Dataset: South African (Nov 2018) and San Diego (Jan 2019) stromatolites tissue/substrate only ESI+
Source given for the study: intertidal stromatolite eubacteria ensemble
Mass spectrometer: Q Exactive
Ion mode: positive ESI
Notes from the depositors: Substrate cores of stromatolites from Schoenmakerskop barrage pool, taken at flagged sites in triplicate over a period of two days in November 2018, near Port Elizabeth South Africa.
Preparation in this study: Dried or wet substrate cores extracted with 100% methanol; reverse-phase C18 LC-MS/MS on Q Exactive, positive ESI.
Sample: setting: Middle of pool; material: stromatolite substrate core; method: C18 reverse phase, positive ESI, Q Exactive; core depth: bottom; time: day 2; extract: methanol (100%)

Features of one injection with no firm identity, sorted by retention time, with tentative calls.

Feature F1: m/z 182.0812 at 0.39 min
182.081 4 C9H12NO3+ precursor
165.055 41 C9H9O3+ loss of NH3
159.014 9
147.044 20 C9H7O2+ loss of H2O + NH3
141.006 4
137.046 3
136.076 100 C8H10NO+ tyrosine immonium
136.001 30
123.044 37 C7H7O2+ loss of C2H5NO
119.049 23 C8H7O+ loss of CH5NO2
117.990 46
99.980 9
95.049 5 C6H7O+ loss of C3H5NO2
91.054 8 C7H7+ benzyl/tropylium
Call: [M+H]+ of C9H11NO3, probably Tyrosine, NC(Cc1ccc(O)cc1)C(=O)O. Estimated probability 0.87.
Chance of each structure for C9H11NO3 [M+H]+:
- Tyrosine, NC(Cc1ccc(O)cc1)C(=O)O: 87%
- none of these: 13%

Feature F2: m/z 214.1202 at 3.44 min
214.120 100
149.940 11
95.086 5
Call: Ion formula C12H17NNaO+; adduct and structure open. Another ion of the same compound would help confirm this.

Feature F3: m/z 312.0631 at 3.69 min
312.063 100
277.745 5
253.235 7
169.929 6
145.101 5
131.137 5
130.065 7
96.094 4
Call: Ion formula C18H11NNaO3+; adduct and structure open. Another ion of the same compound would help confirm this.

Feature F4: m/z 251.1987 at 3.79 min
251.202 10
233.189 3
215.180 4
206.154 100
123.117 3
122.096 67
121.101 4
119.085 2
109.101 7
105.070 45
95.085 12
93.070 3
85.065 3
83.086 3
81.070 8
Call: Low-mass fragments fit 109.101 C8H13+, 105.070 C8H9+, 95.085 C7H11+, 81.070 C6H9+. Formula: undetermined. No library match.

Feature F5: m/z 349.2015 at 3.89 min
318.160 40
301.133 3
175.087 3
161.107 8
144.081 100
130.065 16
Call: Losses from the precursor: CH5N to 318.160. Low-mass fragments fit 161.107 C10H13N2+, 144.081 C10H10N+, 130.065 C9H8N+. Possible markers: 130.065 (indole methylene). Formula candidates: C21H25N4O+ (90% of fragment height). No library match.

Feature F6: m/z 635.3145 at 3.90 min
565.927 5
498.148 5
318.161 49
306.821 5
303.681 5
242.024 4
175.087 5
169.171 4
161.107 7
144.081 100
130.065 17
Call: Low-mass fragments fit 161.107 C10H13N2+, 144.081 C10H10N+, 130.065 C9H8N+. Possible markers: 130.065 (indole methylene). Formula candidates: C39H44ClN4O2+ (72% of fragment height). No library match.

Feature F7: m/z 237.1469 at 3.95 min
237.146 100 C12H22NaO3+ precursor
219.138 21
201.127 32
183.116 37
173.133 26
159.117 23 C12H15+ loss of H7NaO3
155.085 18
141.070 29
135.080 24 C9H11O+
131.085 32 C10H11+
123.080 20 C8H11O+
117.070 32 C9H9+
107.085 19 C8H11+
95.086 20 C7H11+
93.070 22 C7H9+
91.054 58 C7H7+
81.070 24 C6H9+
79.054 31 C6H7+
Call: Best ion formula, uncertain: C12H22NaO3+. The call may need more than this one scan. Estimated probability 0.56.

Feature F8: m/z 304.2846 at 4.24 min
304.284 100 C17H38NO3+ precursor
270.844 2
256.263 3 C16H34NO+ loss of CH4O2
251.201 2
133.160 2
122.081 47 C4H12NO3+
118.086 4 C5H12NO2+
103.122 2
90.976 2
88.075 2
86.060 2 C4H8NO+
85.101 7 C6H13+
Call: [M+H]+ of C17H37NO3; a weak lead is N,N-bis(2-hydroxyethyl)tridecan-1-amine oxide, CCCCCCCCCCCCC[N+]([O-])(CCO)CCO or something close to it. Likely class: Organonitrogen compounds. Estimated probability 0.64.
Chance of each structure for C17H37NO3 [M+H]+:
- N,N-bis(2-hydroxyethyl)tridecan-1-amine oxide, CCCCCCCCCCCCC[N+]([O-])(CCO)CCO: 64%
- none of these: 36%

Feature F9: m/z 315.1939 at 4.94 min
315.194 100 C18H28NaO3+ precursor
279.231 16
261.221 6
217.143 5
149.059 12 C9H9O2+
135.117 6 C10H15+
121.101 8 C9H13+
109.101 8 C8H13+
105.034 5 C7H5O+
95.085 9 C7H11+
93.070 6 C7H9+
83.085 5 C6H11+
81.070 12 C6H9+
Call: Best ion formula, uncertain: C18H28NaO3+. Another ion of the same compound would help confirm this. Estimated probability 0.70.

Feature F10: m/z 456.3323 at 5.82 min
456.330 4 C25H46NO6+ precursor
447.341 3
438.321 11 C25H44NO5+ loss of H2O
291.268 3
273.258 3
148.060 80 C5H10NO4+
130.050 100 C5H8NO3+
121.101 2
109.101 3
102.055 36 C4H8NO2+
97.101 3
95.086 5 C7H11+
84.044 53 C4H6NO+
83.086 2
81.070 6 C6H9+
Call: [M+H]+ of C25H45NO6; a weak lead is 2-(3-oxoicosanoylamino)pentanedioic acid, CCCCCCCCCCCCCCCCCC(=O)CC(=O)NC(CCC(=O)O)C(=O)O or something close to it. Estimated probability 0.52.
Chance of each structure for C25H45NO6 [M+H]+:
- 2-(3-oxoicosanoylamino)pentanedioic acid, CCCCCCCCCCCCCCCCCC(=O)CC(=O)NC(CCC(=O)O)C(=O)O: 13%
- none of these: 87%

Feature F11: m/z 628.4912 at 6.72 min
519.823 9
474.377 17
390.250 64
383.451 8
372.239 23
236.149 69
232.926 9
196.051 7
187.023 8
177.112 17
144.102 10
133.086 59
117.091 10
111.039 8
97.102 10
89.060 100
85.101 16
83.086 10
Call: Low-mass fragments fit 144.102 C7H14NO2+, 133.086 C6H13O3+, 117.091 C6H13O2+, 97.102 C7H13+, 89.060 C4H9O2+, 85.101 C6H13+, 83.086 C6H11+. Possible markers: 133.086 (polyethylene glycol unit), 89.060 (polyethylene glycol unit). Formula: undetermined. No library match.

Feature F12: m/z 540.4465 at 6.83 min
523.420 11 C28H59O8+ loss of NH3
518.487 7
454.841 5
396.361 5
390.370 5
327.198 9
285.280 5
177.112 22
137.126 4
133.086 52
117.092 5 C6H13O2+
97.102 7 C7H13+
89.060 100
85.101 22 C6H13+
83.086 8 C6H11+
Call: [M+NH4]+ of C28H58O8; a weak lead is CCCCCCCCCCCCCCOCCOCCOCCOCCOCCOCCOCCO or something close to it. Likely class: Organooxygen compounds. Estimated probability 0.51.
Chance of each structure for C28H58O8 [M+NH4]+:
- CCCCCCCCCCCCCCOCCOCCOCCOCCOCCOCCOCCO: 51%
- none of these: 49%

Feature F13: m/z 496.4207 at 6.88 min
479.392 18 C26H55O7+ loss of NH3
433.311 6
285.278 7
283.176 14 C12H27O7+
191.836 5
177.112 13
142.855 4
133.086 46
117.091 6 C6H13O2+
111.117 6 C8H15+
89.060 100
87.044 5 C4H7O2+
85.101 12 C6H13+
Call: [M+NH4]+ of C26H54O7; a weak lead is 3,6,9,12,15,18-Hexaoxadotriacontan-1-ol, CCCCCCCCCCCCCCOCCOCCOCCOCCOCCOCCO or something close to it. Likely class: Organooxygen compounds. Estimated probability 0.59.
Chance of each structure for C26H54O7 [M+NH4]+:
- 3,6,9,12,15,18-Hexaoxadotriacontan-1-ol, CCCCCCCCCCCCCCOCCOCCOCCOCCOCCOCCO: 59%
- none of these: 41%

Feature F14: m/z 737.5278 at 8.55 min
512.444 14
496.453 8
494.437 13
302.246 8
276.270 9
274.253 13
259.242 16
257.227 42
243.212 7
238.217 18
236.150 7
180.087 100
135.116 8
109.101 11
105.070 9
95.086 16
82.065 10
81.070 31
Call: Low-mass fragments fit 135.116 C10H15+, 109.101 C8H13+, 105.070 C8H9+, 95.086 C7H11+, 82.065 C5H8N+, 81.070 C6H9+. Formula: undetermined. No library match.

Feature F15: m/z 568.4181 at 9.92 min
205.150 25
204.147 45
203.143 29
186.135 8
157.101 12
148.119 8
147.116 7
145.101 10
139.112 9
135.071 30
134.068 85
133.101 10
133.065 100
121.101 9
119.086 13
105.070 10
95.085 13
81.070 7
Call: Low-mass fragments fit 157.101 C12H13+, 147.116 C11H15+, 145.101 C11H13+, 139.112 C9H15O+, 133.101 C10H13+, 121.101 C9H13+, 119.086 C9H11+, 105.070 C8H9+, 95.085 C7H11+, 81.070 C6H9+. Formula: undetermined. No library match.
